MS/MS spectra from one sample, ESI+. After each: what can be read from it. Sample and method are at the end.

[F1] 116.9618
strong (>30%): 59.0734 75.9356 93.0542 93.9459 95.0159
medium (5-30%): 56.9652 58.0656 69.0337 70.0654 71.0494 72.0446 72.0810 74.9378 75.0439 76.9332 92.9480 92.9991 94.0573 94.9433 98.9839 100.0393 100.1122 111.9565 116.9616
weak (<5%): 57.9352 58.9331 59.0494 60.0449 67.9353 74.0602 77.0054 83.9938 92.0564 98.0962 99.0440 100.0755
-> No formula scored well. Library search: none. Eluted at 2.0 min.

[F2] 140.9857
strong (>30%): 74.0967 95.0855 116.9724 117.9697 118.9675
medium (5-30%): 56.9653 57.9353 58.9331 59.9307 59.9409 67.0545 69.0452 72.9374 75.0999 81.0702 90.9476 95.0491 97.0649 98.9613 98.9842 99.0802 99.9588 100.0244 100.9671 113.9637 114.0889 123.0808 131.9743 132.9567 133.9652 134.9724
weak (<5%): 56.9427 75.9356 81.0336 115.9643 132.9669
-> Likely inorganic or metal-containing ion. Eluted at 2.0 min.

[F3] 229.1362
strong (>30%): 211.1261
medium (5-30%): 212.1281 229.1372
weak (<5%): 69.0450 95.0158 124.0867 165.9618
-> Mass differences fit H2O to 211.1261. Candidate ion formulas, none certain: C11H21N2OS+ 0.25. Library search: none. Eluted at 2.0 min.

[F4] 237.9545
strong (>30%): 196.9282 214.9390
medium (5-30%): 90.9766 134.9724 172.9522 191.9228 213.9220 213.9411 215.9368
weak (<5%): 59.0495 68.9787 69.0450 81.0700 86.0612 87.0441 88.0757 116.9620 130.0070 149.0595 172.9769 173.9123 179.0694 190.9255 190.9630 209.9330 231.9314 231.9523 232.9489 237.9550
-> Likely inorganic or metal-containing ion. Eluted at 2.0 min.

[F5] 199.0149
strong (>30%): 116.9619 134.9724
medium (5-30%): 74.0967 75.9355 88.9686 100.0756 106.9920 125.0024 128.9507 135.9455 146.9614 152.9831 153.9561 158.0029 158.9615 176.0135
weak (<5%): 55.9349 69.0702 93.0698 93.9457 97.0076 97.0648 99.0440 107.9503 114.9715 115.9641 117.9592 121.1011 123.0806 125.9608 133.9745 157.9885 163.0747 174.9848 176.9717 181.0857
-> Likely inorganic or metal-containing ion. Eluted at 2.0 min.

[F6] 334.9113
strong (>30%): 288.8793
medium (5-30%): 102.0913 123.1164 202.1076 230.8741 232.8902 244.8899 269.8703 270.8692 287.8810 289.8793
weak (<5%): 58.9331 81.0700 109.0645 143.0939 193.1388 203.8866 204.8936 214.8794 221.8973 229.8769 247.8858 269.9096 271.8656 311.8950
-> Likely inorganic or metal-containing ion. Eluted at 2.0 min.

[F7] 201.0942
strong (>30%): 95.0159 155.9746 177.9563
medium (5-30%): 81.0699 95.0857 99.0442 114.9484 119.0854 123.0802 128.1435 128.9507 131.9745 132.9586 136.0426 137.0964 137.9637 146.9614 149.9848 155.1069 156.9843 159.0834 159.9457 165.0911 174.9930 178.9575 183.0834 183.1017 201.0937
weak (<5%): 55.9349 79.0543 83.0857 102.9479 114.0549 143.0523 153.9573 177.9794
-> Ion formula probably C10H17O2S+. The call may need more than this one scan. Some main peaks are unassigned, so the spectrum may be mixed. Eluted at 2.1 min.

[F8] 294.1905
strong (>30%): 81.0701 [C6H9+] 95.0491 [C6H7O+] 95.0855 [C7H11+] 97.0648 [C6H9O+] 99.0440 [C5H7O2+] 101.0596 [C5H9O2+] 113.0599 [C6H9O2+] 123.0807 [C8H11O+] 149.0235 157.0495 [C7H9O4+]
medium (5-30%): 57.0340 [C3H5O+] 59.0496 [C3H7O+] 67.0545 [C5H7+] 69.0702 [C5H9+] 71.0495 [C4H7O+] 79.0544 [C6H7+] 83.0857 [C6H11+] 85.0650 [C5H9O+] 90.9769 93.0698 [C7H9+] 95.0157 109.0649 [C7H9O+] 111.0807 [C7H11O+] 115.0754 [C6H11O2+] 119.0854 [C9H11+] 121.1016 [C9H13+] 127.0754 [C7H11O2+] 133.0487 [C5H9O4+] 133.1010 [C10H13+] 141.0912 [C8H13O2+] 203.0905 207.1000 231.0541 237.1097 277.1422 277.2146
-> Ion formula probably C13H28NO6+. Another ion of the same compound would help confirm this. Eluted at 2.1 min.

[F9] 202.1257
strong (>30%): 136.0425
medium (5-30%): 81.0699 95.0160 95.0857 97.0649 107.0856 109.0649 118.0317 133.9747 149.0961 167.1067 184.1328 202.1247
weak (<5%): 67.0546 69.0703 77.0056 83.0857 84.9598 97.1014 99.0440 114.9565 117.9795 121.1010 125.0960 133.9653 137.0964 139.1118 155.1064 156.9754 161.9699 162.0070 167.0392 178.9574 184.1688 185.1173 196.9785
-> Low-mass fragments fit 97.0649 C6H9O+, 95.0857 C7H11+, 81.0699 C6H9+. No formula scored well. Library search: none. Eluted at 2.1 min.

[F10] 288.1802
strong (>30%): 90.9766 95.0157 95.0490 [C6H7O+] 95.0855 [C7H11+] 97.0649 [C6H9O+] 113.0593 [C6H9O2+] 115.0754 [C6H11O2+] 175.0014 235.1323 [C14H19O3+] 243.0999 266.1159
medium (5-30%): 57.0704 [C4H9+] 67.0545 [C5H7+] 79.0544 [C6H7+] 81.0700 [C6H9+] 93.0699 [C7H9+] 99.0440 [C5H7O2+] 101.0595 [C5H9O2+] 107.0854 [C8H11+] 109.0649 [C7H9O+] 111.0439 [C6H7O2+] 123.0803 [C8H11O+] 123.1172 [C9H15+] 124.0869 125.0598 [C7H9O2+] 135.0803 [C9H11O+] 137.0961 [C9H13O+] 166.0976 171.0139 193.1225 [C12H17O2+] 207.1382 [C13H19O2+] 217.1221 [C14H17O2+] 220.9349 253.1432 [C14H21O4+] 270.2418 271.1505
-> Ion formula probably C14H26NO5+. Eluted at 2.1 min.

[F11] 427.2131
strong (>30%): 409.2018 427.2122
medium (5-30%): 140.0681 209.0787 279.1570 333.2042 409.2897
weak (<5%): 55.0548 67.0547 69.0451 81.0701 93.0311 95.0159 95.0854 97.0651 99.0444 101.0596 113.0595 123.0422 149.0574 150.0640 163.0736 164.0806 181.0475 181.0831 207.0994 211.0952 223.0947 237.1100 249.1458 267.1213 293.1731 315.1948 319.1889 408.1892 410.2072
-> Mass differences fit H2O to 409.2018. Low-mass fragments fit 97.0651 C6H9O+, 95.0854 C7H11+, 81.0701 C6H9+, 69.0451 C3H5N2+, 67.0547 C5H7+. No formula scored well. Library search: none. Eluted at 2.1 min.

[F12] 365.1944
strong (>30%): 365.1943 [C18H30NaO6+ (precursor)]
medium (5-30%): 59.0609 67.0547 [C5H7+] 81.0701 [C6H9+] 85.0286 [C4H5O2+] 95.0492 [C6H7O+] 95.0854 [C7H11+] 97.0648 [C6H9O+] 99.0441 [C5H7O2+] 101.0598 [C5H9O2+] 109.0649 [C7H9O+] 115.0755 [C6H11O2+] 123.0806 [C8H11O+] 307.1512 [C15H24NaO5+] 347.1848
weak (<5%): 55.0548 [C4H7+] 57.0341 [C3H5O+] 69.0703 [C5H9+] 71.0495 [C4H7O+] 85.0648 [C5H9O+] 93.0700 [C7H9+] 95.0158 107.0857 [C8H11+] 111.0440 [C6H7O2+] 111.0806 [C7H11O+] 113.0598 [C6H9O2+] 137.0967 [C9H13O+] 149.0575 [C7H10NaO2+] 169.0865 [C9H13O3+] 179.0677 [C8H12NaO3+] 193.0843 [C9H14NaO3+] 207.0999 [C10H16NaO3+] 263.1251 [C13H20NaO4+] 265.1060 [C12H18NaO5+] 277.1410 [C14H22NaO4+] 315.0613
-> Ion formula probably C18H30NaO6+. The call may need more than this one scan. Eluted at 2.2 min.

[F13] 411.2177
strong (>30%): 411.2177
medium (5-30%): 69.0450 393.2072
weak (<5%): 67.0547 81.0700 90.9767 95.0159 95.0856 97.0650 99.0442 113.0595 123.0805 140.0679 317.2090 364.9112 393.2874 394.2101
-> Mass differences fit H2O to 393.2072. Candidate ion formulas, none certain: C23H28FN4O2+ 0.76. The first would be C23H27FN4O2 as [M+H]+. Assuming C23H28FN4O2+: peaks explained: 393.2072 C23H26FN4O+, 97.0650 C6H9O+, 95.0856 C7H11+, 69.0450 C3H5N2+, 67.0547 C5H7+. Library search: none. Eluted at 2.2 min.

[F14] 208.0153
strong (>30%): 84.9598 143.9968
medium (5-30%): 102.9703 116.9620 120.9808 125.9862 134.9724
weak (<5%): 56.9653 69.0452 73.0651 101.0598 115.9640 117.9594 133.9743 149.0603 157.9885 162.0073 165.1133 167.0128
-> Likely inorganic or metal-containing ion. Eluted at 2.2 min.

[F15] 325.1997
strong (>30%): 81.0700 [C6H9+] 95.0159 95.0491 [C6H7O+] 95.0855 [C7H11+] 99.0440 [C5H7O2+] 113.0599 [C6H9O2+] 123.0419 123.0806 [C8H11O+]
medium (5-30%): 59.0496 [C3H7O+] 67.0547 [C5H7+] 69.0704 [C5H9+] 71.0495 [C4H7O+] 85.0286 [C4H5O2+] 85.0649 [C5H9O+] 97.0650 [C6H9O+] 101.0598 [C5H9O2+] 107.0490 [C7H7O+] 107.0857 [C8H11+] 109.0648 [C7H9O+] 109.1014 [C8H13+] 111.0440 [C6H7O2+] 121.0644 [C8H9O+] 127.0756 [C7H11O2+] 133.1013 [C10H13+] 137.0589 [C8H9O2+] 137.0963 [C9H13O+] 139.0751 [C8H11O2+] 151.0750 [C9H11O2+] 151.1121 [C10H15O+] 193.1221 [C12H17O2+] 209.0788 237.1106 271.1693 [C18H23O2+] 289.1795 [C18H25O3+] 307.1891 [C18H27O4+] 325.1971 [C18H29O5+ (precursor)]
-> The ion is C18H29O5+. A better scan would help confirm this. Eluted at 2.2 min.

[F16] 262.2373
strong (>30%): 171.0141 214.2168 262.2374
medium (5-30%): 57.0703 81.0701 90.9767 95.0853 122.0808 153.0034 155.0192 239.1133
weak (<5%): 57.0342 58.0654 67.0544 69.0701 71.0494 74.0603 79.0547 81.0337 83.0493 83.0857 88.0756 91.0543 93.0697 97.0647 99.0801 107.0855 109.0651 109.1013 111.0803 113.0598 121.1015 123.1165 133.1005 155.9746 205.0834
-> The ion is C14H32NO3+. A better scan would help confirm this. Eluted at 2.3 min.
